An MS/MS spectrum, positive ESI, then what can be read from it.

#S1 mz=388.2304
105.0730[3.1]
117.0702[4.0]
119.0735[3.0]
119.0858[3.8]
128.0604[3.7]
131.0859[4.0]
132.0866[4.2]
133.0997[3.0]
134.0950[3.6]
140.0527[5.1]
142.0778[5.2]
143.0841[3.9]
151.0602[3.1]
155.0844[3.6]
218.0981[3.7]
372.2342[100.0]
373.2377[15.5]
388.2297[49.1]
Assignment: Formula candidates: C23H34NO2S+ 0.17. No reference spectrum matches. Observed at 3.6 min.

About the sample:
Species named by the depositors: Alcyonacea
Mass spectrometer: maXis 4G
Preparation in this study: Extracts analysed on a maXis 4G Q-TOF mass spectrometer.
This injection: method: maXis 4G, LC-MS/MS
Project: SIO coral
MassIVE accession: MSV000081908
